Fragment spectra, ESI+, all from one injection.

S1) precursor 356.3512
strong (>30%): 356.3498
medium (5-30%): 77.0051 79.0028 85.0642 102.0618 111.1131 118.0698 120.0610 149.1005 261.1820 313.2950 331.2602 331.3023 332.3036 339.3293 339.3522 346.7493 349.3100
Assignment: Ion formula C22H46NO2+; adduct and structure open. tR 478 s.

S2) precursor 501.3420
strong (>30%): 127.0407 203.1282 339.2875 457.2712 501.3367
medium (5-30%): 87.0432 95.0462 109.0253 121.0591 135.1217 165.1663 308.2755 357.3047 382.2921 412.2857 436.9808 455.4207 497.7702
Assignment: Neutral losses: C6H10O5 to 339.2875. Fragments with one fitting formula: 87.0432 C4H7O2+. tR 579 s.

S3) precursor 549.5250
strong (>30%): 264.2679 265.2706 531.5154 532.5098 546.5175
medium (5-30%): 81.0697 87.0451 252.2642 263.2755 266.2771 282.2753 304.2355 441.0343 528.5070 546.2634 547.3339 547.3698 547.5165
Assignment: Fragments with one fitting formula: 81.0697 C6H9+. tR 600 s.

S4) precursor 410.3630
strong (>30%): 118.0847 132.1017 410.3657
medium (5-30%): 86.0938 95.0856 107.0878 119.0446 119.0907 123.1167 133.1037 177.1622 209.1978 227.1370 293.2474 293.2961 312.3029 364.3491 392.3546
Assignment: Fragments with one fitting formula: 132.1017 C6H14NO2+, 123.1167 C9H15+, 118.0847 C5H12NO2+, 95.0856 C7H11+. tR 477 s.

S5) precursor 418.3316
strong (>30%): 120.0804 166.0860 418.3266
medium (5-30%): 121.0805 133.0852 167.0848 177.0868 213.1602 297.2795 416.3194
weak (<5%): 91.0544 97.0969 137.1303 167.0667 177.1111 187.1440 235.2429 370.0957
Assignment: C26H44NO3+; most likely C26H43NO3 as [M+H]+. No structure assigned. Likely class: Carboxylic acids and derivatives. Confidence 0.81. tR 460 s.
Structure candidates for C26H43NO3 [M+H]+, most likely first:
Phe-C17:0, CCCCCCCCCCCCCCCCC(=O)NC(Cc1ccccc1)C(=O)O (in silico) (0.05)
none of these (0.95)

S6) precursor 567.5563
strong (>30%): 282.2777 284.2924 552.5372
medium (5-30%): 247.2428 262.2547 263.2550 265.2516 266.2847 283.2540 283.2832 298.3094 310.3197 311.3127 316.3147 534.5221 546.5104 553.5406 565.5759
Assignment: No confident match or formula. tR 575 s.

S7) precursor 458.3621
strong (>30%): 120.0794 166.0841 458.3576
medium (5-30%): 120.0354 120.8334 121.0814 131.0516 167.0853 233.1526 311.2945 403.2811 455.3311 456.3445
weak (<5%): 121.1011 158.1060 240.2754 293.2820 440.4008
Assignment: A weak lead: FA 20:1 amide of phenylalanine, C29H47NO3, [M+H]+. This scan alone may not settle the call. Confidence 0.54. tR 483 s.

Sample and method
Species: Homo sapiens
Instrument: maXis
Study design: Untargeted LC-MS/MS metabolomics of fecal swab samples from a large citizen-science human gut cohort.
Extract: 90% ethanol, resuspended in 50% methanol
Clinical group: unhealthy (not otherwise specified)
Material: feces
Data set: AmericanGut3K dataset
